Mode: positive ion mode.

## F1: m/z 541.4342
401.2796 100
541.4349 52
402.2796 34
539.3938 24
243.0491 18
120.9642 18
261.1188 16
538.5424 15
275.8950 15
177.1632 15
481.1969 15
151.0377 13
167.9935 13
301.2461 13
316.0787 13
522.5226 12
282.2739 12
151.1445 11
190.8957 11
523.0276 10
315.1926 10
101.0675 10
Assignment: Tentative composition C30H63NaO4P+. This ion alone may not settle the call. Eluted at 10.1 min.

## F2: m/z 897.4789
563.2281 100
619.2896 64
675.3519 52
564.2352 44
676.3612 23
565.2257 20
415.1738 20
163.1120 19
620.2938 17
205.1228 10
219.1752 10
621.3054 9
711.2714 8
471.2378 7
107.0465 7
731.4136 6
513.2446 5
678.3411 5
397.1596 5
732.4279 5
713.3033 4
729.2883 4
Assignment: Tentative composition C53H69O12+. Eluted at 9.8 min.
Structure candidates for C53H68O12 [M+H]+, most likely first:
  0.14 CC(C)(C)c1cc(CCC(=O)OCC(COC(=O)CCc2ccc(O)cc2)(COC(=O)CCc2ccc(O)cc2)COC(=O)CCc2cc(C(C)(C)C)c(O)c(C(C)(C)C)c2)ccc1O (in silico)
  0.86 something else
Fragment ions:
  729.2883 C41H45O12+ loss of C12H24
  676.3612 C40H52O9+•
  675.3519 C40H51O9+
  621.3054 C36H45O9+
  619.2896 C36H43O9+
  564.2352 C32H36O9+•
  563.2281 C32H35O9+
  471.2378 C27H35O7+
  415.1738 C23H27O7+
  397.1596 C30H21O+
  219.1752 C15H23O+
  205.1228 C13H17O2+
  163.1120 C11H15O+

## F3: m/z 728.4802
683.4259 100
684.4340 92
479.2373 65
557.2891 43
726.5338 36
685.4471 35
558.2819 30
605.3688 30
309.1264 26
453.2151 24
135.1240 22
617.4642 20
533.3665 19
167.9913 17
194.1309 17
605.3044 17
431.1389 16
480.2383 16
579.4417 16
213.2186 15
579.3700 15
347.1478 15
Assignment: Neutral losses: C2H7N to 683.4259. Eluted at 10.2 min.

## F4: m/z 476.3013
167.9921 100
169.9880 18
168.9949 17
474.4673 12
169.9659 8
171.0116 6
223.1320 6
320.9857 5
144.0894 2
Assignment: Candidate ion formulas, none certain: C24H46NO6S+ (score 0.16, explains 78%). Eluted at 9.9 min.

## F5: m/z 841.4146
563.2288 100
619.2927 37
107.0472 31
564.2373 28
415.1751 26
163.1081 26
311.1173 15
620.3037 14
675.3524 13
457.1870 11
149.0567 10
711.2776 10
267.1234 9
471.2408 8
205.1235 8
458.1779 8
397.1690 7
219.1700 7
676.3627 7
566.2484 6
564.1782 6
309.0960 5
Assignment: Tentatively CC(C)(C)c1cc(CCC(=O)OCC(COC(=O)CCc2ccc(O)cc2)(COC(=O)CCc2ccc(O)cc2)COC(=O)CCc2ccc(O)cc2)cc(C(C)(C)C)c1O (C49H60O12, [M+H]+). Likely class: Carboxylic acids and derivatives. Eluted at 9.8 min.
Structure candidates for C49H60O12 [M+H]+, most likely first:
  0.62 CC(C)(C)c1cc(CCC(=O)OCC(COC(=O)CCc2ccc(O)cc2)(COC(=O)CCc2ccc(O)cc2)COC(=O)CCc2ccc(O)cc2)cc(C(C)(C)C)c1O
  0.38 something else
Fragment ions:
  711.2776 C41H43O11+ loss of C8H18O
  619.2927 C36H43O9+
  564.2373 C32H36O9+•
  563.2288 C32H35O9+
  457.1870 C25H29O8+
  415.1751 C23H27O7+
  397.1690 C16H29O11+
  309.0960 C15H17O7+
  267.1234 C14H19O5+
  205.1235 C13H17O2+

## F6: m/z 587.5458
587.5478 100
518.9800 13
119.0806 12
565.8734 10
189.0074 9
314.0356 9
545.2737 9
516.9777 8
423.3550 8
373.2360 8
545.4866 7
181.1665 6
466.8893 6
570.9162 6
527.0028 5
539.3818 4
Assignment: Tentative composition C36H72N2NaO2+. This ion alone may not settle the call. Eluted at 11.4 min.

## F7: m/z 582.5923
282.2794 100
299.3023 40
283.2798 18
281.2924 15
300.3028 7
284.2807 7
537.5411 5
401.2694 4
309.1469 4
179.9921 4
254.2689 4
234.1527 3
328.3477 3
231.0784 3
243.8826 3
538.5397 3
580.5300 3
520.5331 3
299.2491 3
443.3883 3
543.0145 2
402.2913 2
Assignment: [M+NH4]+ of C36H72N2O2; a weak lead is N-[2-(hexadecanoylamino)ethyl]octadecanamide, CCCCCCCCCCCCCCCCCC(=O)NCCNC(=O)CCCCCCCCCCCCCCC or something close to it. A better scan would help confirm this. Eluted at 10.4 min.
Structure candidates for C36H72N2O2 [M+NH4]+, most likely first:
  0.67 N-[2-(hexadecanoylamino)ethyl]octadecanamide, CCCCCCCCCCCCCCCCCC(=O)NCCNC(=O)CCCCCCCCCCCCCCC
  0.33 something else
Fragment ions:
  282.2794 C18H36NO+

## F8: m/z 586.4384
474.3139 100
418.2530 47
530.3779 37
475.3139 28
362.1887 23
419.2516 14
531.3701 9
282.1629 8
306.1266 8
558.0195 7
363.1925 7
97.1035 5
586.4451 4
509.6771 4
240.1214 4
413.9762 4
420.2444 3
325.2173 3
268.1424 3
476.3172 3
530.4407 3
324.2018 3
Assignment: C36H61NO3P+; most likely C36H60NO3P as [M+H]+. No structure assigned. Likely class: Benzene and substituted derivatives. Eluted at 9.8 min.
Structure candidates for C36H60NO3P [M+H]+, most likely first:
  0.11 CCCCN(CCCC)P(=O)(Oc1ccc(C(C)(C)C)cc1C(C)(C)C)Oc1ccc(C(C)(C)C)cc1C(C)(C)C (in silico)
  0.03 CC(C)(C)c1cc(C(C)(C)C)c(OP(N)(=O)Oc2c(C(C)(C)C)cc(C(C)(C)C)cc2C(C)(C)C)c(C(C)(C)C)c1 (in silico)
  0.86 something else
Fragment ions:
  586.4451 precursor
  530.3779 C32H53NO3P+ loss of C4H8
  474.3139 C28H45NO3P+ loss of C8H16
  418.2530 C24H37NO3P+ loss of C12H24
  362.1887 C20H29NO3P+

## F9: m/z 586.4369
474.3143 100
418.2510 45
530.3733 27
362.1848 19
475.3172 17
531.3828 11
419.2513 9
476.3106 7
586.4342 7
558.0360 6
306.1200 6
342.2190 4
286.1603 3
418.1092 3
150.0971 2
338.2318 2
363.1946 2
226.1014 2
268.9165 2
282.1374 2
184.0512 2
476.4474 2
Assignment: C36H61NO3P+; most likely C36H60NO3P as [M+H]+. No structure assigned. Likely class: Benzene and substituted derivatives. Eluted at 9.8 min.
Structure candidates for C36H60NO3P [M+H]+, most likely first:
  0.11 CCCCN(CCCC)P(=O)(Oc1ccc(C(C)(C)C)cc1C(C)(C)C)Oc1ccc(C(C)(C)C)cc1C(C)(C)C (in silico)
  0.03 CC(C)(C)c1cc(C(C)(C)C)c(OP(N)(=O)Oc2c(C(C)(C)C)cc(C(C)(C)C)cc2C(C)(C)C)c(C(C)(C)C)c1 (in silico)
  0.86 something else
Fragment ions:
  586.4342 precursor
  531.3828 C32H54NO3P+•
  530.3733 C32H53NO3P+ loss of C4H8
  474.3143 C28H45NO3P+ loss of C8H16
  418.2510 C24H37NO3P+ loss of C12H24

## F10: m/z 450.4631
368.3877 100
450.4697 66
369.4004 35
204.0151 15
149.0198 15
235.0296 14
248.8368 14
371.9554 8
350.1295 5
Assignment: Tentative composition C30H60NO+. A better scan would help confirm this. Eluted at 10.6 min.
Fragment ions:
  450.4697 precursor
  368.3877 C24H50NO+ loss of C6H10

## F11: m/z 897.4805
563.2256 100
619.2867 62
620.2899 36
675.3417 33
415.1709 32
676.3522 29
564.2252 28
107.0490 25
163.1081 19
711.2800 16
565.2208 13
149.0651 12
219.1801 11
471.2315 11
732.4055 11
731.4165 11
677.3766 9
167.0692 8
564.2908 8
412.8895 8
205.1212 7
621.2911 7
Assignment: Tentative composition C53H69O12+. Eluted at 9.8 min.
Structure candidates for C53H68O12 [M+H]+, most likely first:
  0.14 CC(C)(C)c1cc(CCC(=O)OCC(COC(=O)CCc2ccc(O)cc2)(COC(=O)CCc2ccc(O)cc2)COC(=O)CCc2cc(C(C)(C)C)c(O)c(C(C)(C)C)c2)ccc1O (in silico)
  0.86 something else
Fragment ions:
  731.4165 C44H59O9+ loss of C9H10O3
  711.2800 C41H43O11+ loss of C12H26O
  675.3417 C36H51O12+
  619.2867 C36H43O9+
  565.2208 C35H33O7+
  563.2256 C32H35O9+
  471.2315 C34H31O2+
  415.1709 C30H23O2+
  205.1212 C13H17O2+
  167.0692 C9H11O3+
  107.0490 C7H7O+

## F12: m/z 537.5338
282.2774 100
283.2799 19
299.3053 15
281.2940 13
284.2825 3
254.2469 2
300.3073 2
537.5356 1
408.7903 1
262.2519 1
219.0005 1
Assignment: [M+H]+ of C34H68N2O2; a weak lead is N-[2-(hexadecanoylamino)ethyl]hexadecanamide, CCCCCCCCCCCCCCCC(=O)NCCNC(=O)CCCCCCCCCCCCCCC or something close to it. Likely class: Fatty Acyls. Eluted at 10.4 min.
Structure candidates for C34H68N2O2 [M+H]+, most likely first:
  0.68 N-[2-(hexadecanoylamino)ethyl]hexadecanamide, CCCCCCCCCCCCCCCC(=O)NCCNC(=O)CCCCCCCCCCCCCCC
  0.32 something else
Fragment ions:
  537.5356 precursor
  299.3053 C18H39N2O+
  282.2774 C18H36NO+
  281.2940 C18H37N2+

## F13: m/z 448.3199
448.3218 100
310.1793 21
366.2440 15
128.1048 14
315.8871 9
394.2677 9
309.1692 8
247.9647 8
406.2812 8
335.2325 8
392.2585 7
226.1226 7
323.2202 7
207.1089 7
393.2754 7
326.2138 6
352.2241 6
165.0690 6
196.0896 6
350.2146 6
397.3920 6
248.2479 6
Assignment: Neutral losses: C4H8 to 392.2585. Eluted at 9.9 min.

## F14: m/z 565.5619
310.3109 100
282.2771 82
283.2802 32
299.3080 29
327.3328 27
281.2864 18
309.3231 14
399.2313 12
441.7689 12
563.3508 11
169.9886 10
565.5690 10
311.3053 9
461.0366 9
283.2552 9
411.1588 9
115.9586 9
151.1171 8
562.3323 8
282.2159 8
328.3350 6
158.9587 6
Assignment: [M+H]+ of C36H72N2O2; a weak lead is N-[2-(hexadecanoylamino)ethyl]octadecanamide, CCCCCCCCCCCCCCCCCC(=O)NCCNC(=O)CCCCCCCCCCCCCCC or something close to it. A better scan would help confirm this. Eluted at 11.4 min.
Structure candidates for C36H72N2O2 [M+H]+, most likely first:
  0.65 N-[2-(hexadecanoylamino)ethyl]octadecanamide, CCCCCCCCCCCCCCCCCC(=O)NCCNC(=O)CCCCCCCCCCCCCCC
  0.35 something else
Fragment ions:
  565.5690 precursor
  311.3053 C19H39N2O+
  310.3109 C20H40NO+
  299.3080 C18H39N2O+
  282.2771 C18H36NO+
  281.2864 C19H37O+

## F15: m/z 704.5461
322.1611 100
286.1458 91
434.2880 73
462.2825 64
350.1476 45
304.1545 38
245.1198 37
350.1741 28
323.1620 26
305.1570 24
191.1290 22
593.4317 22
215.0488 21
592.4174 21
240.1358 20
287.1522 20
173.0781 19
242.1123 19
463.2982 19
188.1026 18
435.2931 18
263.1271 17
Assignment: Tentative composition C42H74NO7+. A better scan would help confirm this. Eluted at 10.2 min.
Fragment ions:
  593.4317 C34H59NO7+•
  592.4174 C34H58NO7+ loss of C8H16
  462.2825 C26H40NO6+
  434.2880 C25H40NO5+
  350.1741 C22H24NO3+
  304.1545 C17H22NO4+
  287.1522 C17H21NO3+•
  286.1458 C17H20NO3+
  263.1271 C15H19O4+
  245.1198 C18H15N+•
  240.1358 C13H20O4+•
  191.1290 C9H19O4+

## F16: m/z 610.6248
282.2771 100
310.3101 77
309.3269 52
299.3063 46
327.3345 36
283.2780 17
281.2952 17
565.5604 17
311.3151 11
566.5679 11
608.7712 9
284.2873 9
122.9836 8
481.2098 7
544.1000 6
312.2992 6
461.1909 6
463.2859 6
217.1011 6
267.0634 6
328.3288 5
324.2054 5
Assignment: Candidate ion formulas, none certain: C38H80N3O2+ (score 0.13, explains 50%). Eluted at 11.5 min.

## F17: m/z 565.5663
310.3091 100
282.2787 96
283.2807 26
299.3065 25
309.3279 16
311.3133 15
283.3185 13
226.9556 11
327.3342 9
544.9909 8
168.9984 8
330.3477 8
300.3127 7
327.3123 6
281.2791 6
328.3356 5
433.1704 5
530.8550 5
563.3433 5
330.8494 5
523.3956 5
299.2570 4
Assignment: [M+H]+ of C36H72N2O2; a weak lead is N-[2-(hexadecanoylamino)ethyl]octadecanamide, CCCCCCCCCCCCCCCCCC(=O)NCCNC(=O)CCCCCCCCCCCCCCC or something close to it. A better scan would help confirm this. Eluted at 11.5 min.
Structure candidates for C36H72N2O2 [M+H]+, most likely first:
  0.69 N-[2-(hexadecanoylamino)ethyl]octadecanamide, CCCCCCCCCCCCCCCCCC(=O)NCCNC(=O)CCCCCCCCCCCCCCC
  0.31 something else
Fragment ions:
  310.3091 C20H40NO+
  309.3279 C20H41N2+
  299.3065 C18H39N2O+
  282.2787 C18H36NO+

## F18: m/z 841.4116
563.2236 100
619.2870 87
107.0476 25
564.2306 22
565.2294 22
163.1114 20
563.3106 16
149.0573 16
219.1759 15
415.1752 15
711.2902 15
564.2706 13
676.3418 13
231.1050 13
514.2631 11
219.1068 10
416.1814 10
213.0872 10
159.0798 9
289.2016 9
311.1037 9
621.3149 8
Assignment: Tentative composition C49H61O12+. A better scan would help confirm this. Eluted at 9.8 min.
Structure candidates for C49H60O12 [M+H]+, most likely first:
  0.14 CC(C)(C)c1cc(CCC(=O)OCC(COC(=O)CCc2ccc(O)cc2)(COC(=O)CCc2ccc(O)cc2)COC(=O)CCc2ccc(O)cc2)cc(C(C)(C)C)c1O
  0.86 something else
Fragment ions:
  619.2870 C36H43O9+
  565.2294 C28H37O12+
  564.2706 C33H40O8+•
  563.3106 C27H47O12+
  563.2236 C32H35O9+
  415.1752 C23H27O7+
  289.2016 C15H29O5+
  219.1759 C15H23O+
  163.1114 C11H15O+
  159.0798 C11H11O+

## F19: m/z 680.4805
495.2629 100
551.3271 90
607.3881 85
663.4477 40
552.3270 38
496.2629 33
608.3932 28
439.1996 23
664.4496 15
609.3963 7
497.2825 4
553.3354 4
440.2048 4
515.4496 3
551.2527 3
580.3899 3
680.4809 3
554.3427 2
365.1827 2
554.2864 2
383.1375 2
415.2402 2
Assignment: Tentative composition C42H67NO4P+. Likely class: Organic phosphoric acids and derivatives. Eluted at 10.4 min.
Fragment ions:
  680.4809 precursor
  607.3881 C38H56O4P+ loss of C4H11N
  552.3270 C33H47NO4P+ loss of C9H20
  551.3271 C34H48O4P+ loss of C8H19N
  497.2825 C30H42O4P+ loss of C12H25N
  496.2629 C29H39NO4P+ loss of C13H28
  495.2629 C30H40O4P+ loss of C12H27N

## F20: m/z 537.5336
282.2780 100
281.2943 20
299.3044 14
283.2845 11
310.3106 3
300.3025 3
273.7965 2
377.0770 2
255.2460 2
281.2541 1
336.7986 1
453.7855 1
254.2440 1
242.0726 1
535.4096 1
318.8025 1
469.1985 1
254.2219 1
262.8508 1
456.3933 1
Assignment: [M+H]+ of C34H68N2O2; a weak lead is N-[2-(hexadecanoylamino)ethyl]hexadecanamide, CCCCCCCCCCCCCCCC(=O)NCCNC(=O)CCCCCCCCCCCCCCC or something close to it. Likely class: Fatty Acyls. Eluted at 10.4 min.
Structure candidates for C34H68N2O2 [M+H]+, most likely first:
  0.67 N-[2-(hexadecanoylamino)ethyl]hexadecanamide, CCCCCCCCCCCCCCCC(=O)NCCNC(=O)CCCCCCCCCCCCCCC
  0.33 something else
Fragment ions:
  299.3044 C18H39N2O+
  282.2780 C18H36NO+
  281.2943 C18H37N2+

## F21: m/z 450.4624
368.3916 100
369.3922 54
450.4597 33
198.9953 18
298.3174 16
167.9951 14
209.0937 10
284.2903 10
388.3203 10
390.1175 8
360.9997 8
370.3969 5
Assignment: Tentative composition C30H60NO+. A better scan would help confirm this. Eluted at 10.6 min.

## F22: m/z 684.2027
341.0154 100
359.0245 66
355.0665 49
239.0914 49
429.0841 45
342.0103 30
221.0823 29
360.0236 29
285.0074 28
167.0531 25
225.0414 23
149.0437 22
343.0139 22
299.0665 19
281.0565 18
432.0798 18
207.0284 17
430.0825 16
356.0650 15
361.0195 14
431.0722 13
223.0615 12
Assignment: Likely siloxane background ion. Eluted at 10.8 min.

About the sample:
Organism: Trachymyrmex septentrionalis fungus garden (with Leucoagaricus fungus)
Acquired on: maXis
Material: fungus garden
Method: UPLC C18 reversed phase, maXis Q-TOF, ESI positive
Setting: North Carolina (colony collection site)
Latitude and longitude as deposited: 34.41 N, 78.98 W
Health: healthy
Extract: dichloromethane-methanol 2:1
Study: Fungus-growing T. septentrionalis Gardens Extracts LC-MS/MS
Repository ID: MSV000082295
